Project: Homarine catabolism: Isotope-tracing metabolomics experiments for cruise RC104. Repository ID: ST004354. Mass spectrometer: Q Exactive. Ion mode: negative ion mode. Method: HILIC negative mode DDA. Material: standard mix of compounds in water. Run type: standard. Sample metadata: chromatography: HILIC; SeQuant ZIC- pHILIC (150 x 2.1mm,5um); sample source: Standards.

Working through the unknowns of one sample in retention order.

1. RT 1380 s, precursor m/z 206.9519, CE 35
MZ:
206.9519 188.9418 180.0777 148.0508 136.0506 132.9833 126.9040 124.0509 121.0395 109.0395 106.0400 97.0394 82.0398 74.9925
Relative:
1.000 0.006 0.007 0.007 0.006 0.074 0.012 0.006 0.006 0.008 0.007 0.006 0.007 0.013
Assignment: Not annotated.

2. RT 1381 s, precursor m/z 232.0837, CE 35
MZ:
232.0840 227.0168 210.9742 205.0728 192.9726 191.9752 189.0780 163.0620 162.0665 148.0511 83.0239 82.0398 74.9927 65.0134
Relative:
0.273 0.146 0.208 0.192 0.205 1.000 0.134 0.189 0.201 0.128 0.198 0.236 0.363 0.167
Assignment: Small ions: 83.0239 C3H3N2O-, 82.0398 C3H4N3-.

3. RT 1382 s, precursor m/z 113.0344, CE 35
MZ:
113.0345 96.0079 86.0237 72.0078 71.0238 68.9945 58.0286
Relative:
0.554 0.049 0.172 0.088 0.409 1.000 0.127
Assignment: Neutral losses: HCN to 86.0237, C2H2O to 71.0238. Small ions: 86.0237 C3H4NO2-, 72.0078 C2H2NO2-, 71.0238 C2H3N2O-.

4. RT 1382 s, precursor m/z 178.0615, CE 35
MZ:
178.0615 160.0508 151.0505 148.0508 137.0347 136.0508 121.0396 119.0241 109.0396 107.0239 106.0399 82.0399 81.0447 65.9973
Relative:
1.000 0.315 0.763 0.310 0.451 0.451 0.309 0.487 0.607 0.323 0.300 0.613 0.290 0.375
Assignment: Best ion formula, uncertain: C8H8N3O2-. Estimated probability 0.85.
Fragment ions: 178.0615 precursor; 160.0508 C8H6N3O- (H2O lost); 151.0505 C7H7N2O2- (HCN lost); 148.0508 C7H6N3O- (CH2O lost); 137.0347 C6H5N2O2- (C2H3N lost); 136.0508 C6H6N3O- (C2H2O lost); 121.0396 C6H5N2O- (C2H3NO lost); 109.0396 C5H5N2O- (C3H3NO lost); 107.0239 C5H3N2O- (C3H5NO lost); 106.0399 C5H4N3- (C3H4O2 lost); 82.0399 C3H4N3- (C5H4O2 lost); 81.0447 C4H5N2- (C4H3NO2 lost); 65.9973 C3NO- (C5H8N2O lost)

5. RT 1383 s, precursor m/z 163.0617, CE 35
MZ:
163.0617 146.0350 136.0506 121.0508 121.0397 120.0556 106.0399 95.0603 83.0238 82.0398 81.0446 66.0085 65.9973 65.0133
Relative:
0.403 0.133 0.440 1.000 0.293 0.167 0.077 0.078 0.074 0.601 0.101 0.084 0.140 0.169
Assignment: Neutral losses: C2H2O to 121.0508, HNCO to 120.0556. Small ions: 121.0508 C5H5N4-, 120.0556 C6H6N3-, 106.0399 C5H4N3-, 95.0603 C5H7N2-, 83.0238 C3H3N2O-, 82.0398 C3H4N3-, 81.0446 C4H5N2-.

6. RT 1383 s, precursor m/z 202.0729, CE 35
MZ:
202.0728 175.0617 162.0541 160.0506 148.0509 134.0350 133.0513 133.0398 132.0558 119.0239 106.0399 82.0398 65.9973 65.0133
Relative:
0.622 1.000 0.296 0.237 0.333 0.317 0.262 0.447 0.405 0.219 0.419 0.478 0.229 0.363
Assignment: Small ions: 106.0399 C5H4N3-, 82.0398 C3H4N3-.

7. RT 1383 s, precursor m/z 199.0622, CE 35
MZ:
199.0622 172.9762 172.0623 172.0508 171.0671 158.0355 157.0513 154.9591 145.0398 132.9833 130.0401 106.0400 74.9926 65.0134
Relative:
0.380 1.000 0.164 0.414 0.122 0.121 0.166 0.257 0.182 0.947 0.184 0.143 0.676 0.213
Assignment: Small ions: 106.0400 C5H4N3-. The spectrum may be mixed.

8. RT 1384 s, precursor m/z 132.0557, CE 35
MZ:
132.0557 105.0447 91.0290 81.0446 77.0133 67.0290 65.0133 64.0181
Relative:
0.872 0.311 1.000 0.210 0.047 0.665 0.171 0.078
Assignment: Neutral losses: HCN to 105.0447. Small ions: 105.0447 C6H5N2-, 91.0290 C5H3N2-, 64.0181 C4H2N-.

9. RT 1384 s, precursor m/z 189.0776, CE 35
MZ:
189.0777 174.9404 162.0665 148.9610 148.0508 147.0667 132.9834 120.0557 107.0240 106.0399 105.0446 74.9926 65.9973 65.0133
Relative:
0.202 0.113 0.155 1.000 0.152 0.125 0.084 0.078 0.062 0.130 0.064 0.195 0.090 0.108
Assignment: Small ions: 120.0557 C6H6N3-, 106.0399 C5H4N3-, 105.0446 C6H5N2-.

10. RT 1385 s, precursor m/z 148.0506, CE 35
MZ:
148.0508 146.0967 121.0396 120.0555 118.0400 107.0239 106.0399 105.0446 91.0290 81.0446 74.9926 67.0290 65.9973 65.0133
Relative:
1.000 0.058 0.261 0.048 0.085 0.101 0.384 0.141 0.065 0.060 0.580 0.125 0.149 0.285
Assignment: Neutral losses: HCN to 121.0396, CH2O to 118.0400, C2H2O to 106.0399, HNCO to 105.0446. Small ions: 120.0555 C6H6N3-, 118.0400 C6H4N3-, 106.0399 C5H4N3-, 105.0446 C6H5N2-, 91.0290 C5H3N2-, 81.0446 C4H5N2-, 67.0290 C3H3N2-.

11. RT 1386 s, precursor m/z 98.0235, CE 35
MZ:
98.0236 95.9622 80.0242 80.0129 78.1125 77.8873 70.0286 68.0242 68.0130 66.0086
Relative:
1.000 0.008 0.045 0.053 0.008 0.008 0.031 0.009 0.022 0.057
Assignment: Neutral losses: H2O to 80.0129, CO to 70.0286, CH2O to 68.0130. Small ions: 80.0129 C4H2NO-, 70.0286 C3H4NO-, 68.0242 C2H2N3-, 68.0130 C3H2NO-.

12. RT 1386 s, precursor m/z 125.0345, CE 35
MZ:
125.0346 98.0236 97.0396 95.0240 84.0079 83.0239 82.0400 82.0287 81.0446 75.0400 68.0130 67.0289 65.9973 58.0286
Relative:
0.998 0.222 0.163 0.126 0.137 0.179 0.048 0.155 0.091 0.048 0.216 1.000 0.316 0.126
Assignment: Neutral losses: HCN to 98.0236, CO to 97.0396, C2H2O to 83.0239, HNCO to 82.0287. Small ions: 98.0236 C4H4NO2-, 97.0396 C4H5N2O-, 95.0240 C4H3N2O-, 84.0079 C3H2NO2-, 83.0239 C3H3N2O-, 82.0287 C4H4NO-, 81.0446 C4H5N2-, 68.0130 C3H2NO-, 67.0289 C3H3N2-, 58.0286 C2H4NO-.

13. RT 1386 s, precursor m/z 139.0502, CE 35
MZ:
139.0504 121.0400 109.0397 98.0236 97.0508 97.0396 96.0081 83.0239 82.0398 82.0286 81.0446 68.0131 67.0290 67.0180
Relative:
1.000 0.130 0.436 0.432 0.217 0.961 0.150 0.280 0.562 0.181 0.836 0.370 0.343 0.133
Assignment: Neutral losses: C2H2O to 97.0396. Small ions: 109.0397 C5H5N2O-, 98.0236 C4H4NO2-, 97.0508 C3H5N4-, 97.0396 C4H5N2O-, 96.0081 C4H2NO2-, 83.0239 C3H3N2O-, 82.0398 C3H4N3-, 82.0286 C4H4NO-, 81.0446 C4H5N2-, 68.0131 C3H2NO-, 67.0290 C3H3N2-, 67.0180 C4H3O-.

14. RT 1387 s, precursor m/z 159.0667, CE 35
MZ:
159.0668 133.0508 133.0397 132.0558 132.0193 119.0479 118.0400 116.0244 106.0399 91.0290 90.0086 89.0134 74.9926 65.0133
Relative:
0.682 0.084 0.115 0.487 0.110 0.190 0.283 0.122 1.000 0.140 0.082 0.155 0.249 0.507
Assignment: C8H7N4-; most likely C8H8N4 as [M-H]-. No structure assigned. Estimated probability 0.82.
Fragment ions: 159.0668 precursor; 133.0508 C6H5N4- (C2H2 lost); 132.0558 C7H6N3- (HCN lost); 119.0479 C6H5N3-•; 118.0400 C6H4N3- (C2H3N lost); 106.0399 C5H4N3- (C3H3N lost); 91.0290 C5H3N2- (C3H4N2 lost); 90.0086 C4N3- (C4H7N lost); 65.0133 C3HN2- (C5H6N2 lost)

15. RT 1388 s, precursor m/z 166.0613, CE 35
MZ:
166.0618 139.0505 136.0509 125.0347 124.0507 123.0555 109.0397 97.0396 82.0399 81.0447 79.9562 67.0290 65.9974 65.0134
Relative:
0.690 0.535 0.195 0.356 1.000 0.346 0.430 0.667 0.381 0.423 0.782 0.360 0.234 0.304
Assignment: Small ions: 125.0347 C5H5N2O2-, 124.0507 C5H6N3O-, 123.0555 C6H7N2O-, 109.0397 C5H5N2O-, 97.0396 C4H5N2O-, 82.0399 C3H4N3-, 81.0447 C4H5N2-, 67.0290 C3H3N2-.

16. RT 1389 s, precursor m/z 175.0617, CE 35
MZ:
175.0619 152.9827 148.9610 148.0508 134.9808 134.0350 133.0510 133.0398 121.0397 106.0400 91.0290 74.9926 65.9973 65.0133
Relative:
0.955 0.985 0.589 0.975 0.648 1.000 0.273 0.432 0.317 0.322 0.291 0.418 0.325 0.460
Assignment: Neutral losses: C2H2O to 133.0510. Small ions: 106.0400 C5H4N3-, 91.0290 C5H3N2-.

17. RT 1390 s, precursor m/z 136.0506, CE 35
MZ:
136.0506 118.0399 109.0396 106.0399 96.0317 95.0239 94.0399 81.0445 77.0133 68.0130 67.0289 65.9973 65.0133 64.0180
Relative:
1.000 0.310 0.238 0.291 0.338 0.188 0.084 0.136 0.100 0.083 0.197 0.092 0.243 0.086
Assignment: Neutral losses: H2O to 118.0399, HCN to 109.0396, CH2O to 106.0399, C2H2O to 94.0399. Small ions: 118.0399 C6H4N3-, 109.0396 C5H5N2O-, 106.0399 C5H4N3-, 95.0239 C4H3N2O-, 94.0399 C4H4N3-, 81.0445 C4H5N2-, 68.0130 C3H2NO-, 67.0289 C3H3N2-, 64.0180 C4H2N-.

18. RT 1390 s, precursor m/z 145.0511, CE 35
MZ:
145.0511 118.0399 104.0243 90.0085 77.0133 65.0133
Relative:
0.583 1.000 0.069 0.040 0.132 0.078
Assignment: C7H5N4-; most likely C7H6N4 as [M-H]-. No structure assigned. Estimated probability 0.79.
Fragment ions: 145.0511 precursor; 118.0399 C6H4N3- (HCN lost); 90.0085 C4N3- (C3H5N lost); 77.0133 C4HN2- (C3H4N2 lost); 65.0133 C3HN2- (C4H4N2 lost)

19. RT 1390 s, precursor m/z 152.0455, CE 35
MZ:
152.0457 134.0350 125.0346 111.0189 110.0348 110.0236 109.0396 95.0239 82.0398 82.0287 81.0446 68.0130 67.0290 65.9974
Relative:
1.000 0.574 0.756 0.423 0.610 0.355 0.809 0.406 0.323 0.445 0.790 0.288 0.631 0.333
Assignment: Best ion formula, uncertain: C6H6N3O2-. Estimated probability 0.77.
Fragment ions: 152.0457 precursor; 134.0350 C6H4N3O- (H2O lost); 125.0346 C5H5N2O2- (HCN lost); 111.0189 C4H3N2O2- (C2H3N lost); 110.0348 C4H4N3O- (C2H2O lost); 110.0236 C5H4NO2- (CH2N2 lost); 109.0396 C5H5N2O- (HNCO lost); 95.0239 C4H3N2O- (C2H3NO lost); 82.0398 C3H4N3- (C3H2O2 lost); 82.0287 C4H4NO- (C2H2N2O lost); 81.0446 C4H5N2- (C2HNO2 lost); 68.0130 C3H2NO- (C3H4N2O lost); 67.0290 C3H3N2- (C3H3NO2 lost); 65.9974 C3NO- (C3H6N2O lost)

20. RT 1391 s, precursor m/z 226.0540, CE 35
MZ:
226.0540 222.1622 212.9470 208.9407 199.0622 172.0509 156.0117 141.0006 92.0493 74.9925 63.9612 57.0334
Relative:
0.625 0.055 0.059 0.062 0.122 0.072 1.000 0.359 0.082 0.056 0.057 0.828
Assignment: Small ions: 92.0493 C6H6N-, 57.0334 C3H5O-.

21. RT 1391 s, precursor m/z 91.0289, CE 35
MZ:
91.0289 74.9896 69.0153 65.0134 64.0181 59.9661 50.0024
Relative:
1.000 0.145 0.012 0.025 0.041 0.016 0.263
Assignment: Small ions: 64.0181 C4H2N-. The spectrum may be mixed.

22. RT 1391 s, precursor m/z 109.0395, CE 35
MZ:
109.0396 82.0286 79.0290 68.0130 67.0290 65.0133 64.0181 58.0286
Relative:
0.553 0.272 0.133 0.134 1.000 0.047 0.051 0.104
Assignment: Neutral losses: HCN to 82.0286, CH2O to 79.0290, C2H2O to 67.0290. Small ions: 82.0286 C4H4NO-, 79.0290 C4H3N2-, 68.0130 C3H2NO-, 67.0290 C3H3N2-, 64.0181 C4H2N-.

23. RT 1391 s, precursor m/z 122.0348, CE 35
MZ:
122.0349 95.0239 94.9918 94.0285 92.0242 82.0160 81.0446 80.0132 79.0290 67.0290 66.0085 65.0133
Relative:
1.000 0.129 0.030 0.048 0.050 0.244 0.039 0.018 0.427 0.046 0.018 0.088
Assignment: Neutral losses: HCN to 95.0239, CH2O to 92.0242, HNCO to 79.0290. Small ions: 95.0239 C4H3N2O-, 94.0285 C5H4NO-, 92.0242 C4H2N3-, 79.0290 C4H3N2-, 67.0290 C3H3N2-.

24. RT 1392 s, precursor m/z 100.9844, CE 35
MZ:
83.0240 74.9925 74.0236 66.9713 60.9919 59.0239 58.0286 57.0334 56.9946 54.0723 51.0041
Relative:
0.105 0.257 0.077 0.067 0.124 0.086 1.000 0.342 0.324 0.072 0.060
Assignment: Neutral losses: CO2 to 56.9946. The spectrum may be mixed.

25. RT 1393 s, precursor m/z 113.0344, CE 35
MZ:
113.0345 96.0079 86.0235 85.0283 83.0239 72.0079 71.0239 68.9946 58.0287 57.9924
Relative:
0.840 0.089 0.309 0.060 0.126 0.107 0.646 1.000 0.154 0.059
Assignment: Neutral losses: HCN to 86.0235, CH2O to 83.0239, C2H2O to 71.0239. Small ions: 96.0079 C4H2NO2-, 86.0235 C3H4NO2-, 85.0283 C4H5O2-, 83.0239 C3H3N2O-, 72.0079 C2H2NO2-, 71.0239 C2H3N2O-, 58.0287 C2H4NO-.

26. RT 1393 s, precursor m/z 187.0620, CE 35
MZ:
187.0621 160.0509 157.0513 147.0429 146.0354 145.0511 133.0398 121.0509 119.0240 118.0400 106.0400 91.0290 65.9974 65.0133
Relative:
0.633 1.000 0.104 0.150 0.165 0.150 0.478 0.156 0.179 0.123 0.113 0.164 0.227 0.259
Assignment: Neutral losses: C2H2O to 145.0511. Small ions: 121.0509 C5H5N4-, 118.0400 C6H4N3-, 106.0400 C5H4N3-, 91.0290 C5H3N2-.

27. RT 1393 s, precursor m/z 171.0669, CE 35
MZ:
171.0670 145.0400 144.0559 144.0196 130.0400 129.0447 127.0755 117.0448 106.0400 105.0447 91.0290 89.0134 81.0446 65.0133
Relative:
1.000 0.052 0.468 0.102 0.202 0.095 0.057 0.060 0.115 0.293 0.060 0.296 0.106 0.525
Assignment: Best ion formula, uncertain: C9H7N4-. This spectrum alone may not be enough to confirm it. Estimated probability 0.61.
Fragment ions: 171.0670 precursor; 144.0559 C8H6N3- (HCN lost); 130.0400 C7H4N3- (C2H3N lost); 129.0447 C8H5N2- (CH2N2 lost); 117.0448 C7H5N2- (C2H2N2 lost); 106.0400 C5H4N3- (C4H3N lost); 105.0447 C6H5N2- (C3H2N2 lost); 91.0290 C5H3N2- (C4H4N2 lost); 65.0133 C3HN2- (C6H6N2 lost)
Ranked candidates for C9H8N4 [M-H]-: 0.11 2-(2-phenylhydrazinyl)propanedinitrile, N#CC(C#N)NNc1ccccc1; 0.04 CC(CC(C#N)C#N)C(C#N)C#N (in silico); 0.03 2-ethylpropane-1,1,3,3-tetracarbonitrile, CCC(C(C#N)C#N)C(C#N)C#N; 0.82 other

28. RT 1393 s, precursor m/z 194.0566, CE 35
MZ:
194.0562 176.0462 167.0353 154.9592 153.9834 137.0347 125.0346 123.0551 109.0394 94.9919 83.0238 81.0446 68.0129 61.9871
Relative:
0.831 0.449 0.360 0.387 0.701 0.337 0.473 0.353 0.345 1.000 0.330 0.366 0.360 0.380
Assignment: Best ion formula, uncertain: C8H8N3O3-. A better scan would help confirm this. Estimated probability 0.76.
Fragment ions: 194.0562 precursor; 137.0347 C6H5N2O2- (C2H3NO lost); 125.0346 C5H5N2O2- (C3H3NO lost); 123.0551 C6H7N2O- (C2HNO2 lost); 109.0394 C5H5N2O- (C3H3NO2 lost); 83.0238 C3H3N2O- (C5H5NO2 lost); 81.0446 C4H5N2- (C4H3NO3 lost); 68.0129 C3H2NO- (C5H6N2O2 lost)

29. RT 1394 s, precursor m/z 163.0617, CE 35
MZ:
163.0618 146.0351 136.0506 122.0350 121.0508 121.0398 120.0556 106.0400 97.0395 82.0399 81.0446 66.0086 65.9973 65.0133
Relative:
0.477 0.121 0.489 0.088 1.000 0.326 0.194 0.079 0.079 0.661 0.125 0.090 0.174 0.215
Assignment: Neutral losses: C2H2O to 121.0508, HNCO to 120.0556. Small ions: 122.0350 C5H4N3O-, 121.0508 C5H5N4-, 120.0556 C6H6N3-, 106.0400 C5H4N3-, 82.0399 C3H4N3-, 81.0446 C4H5N2-.
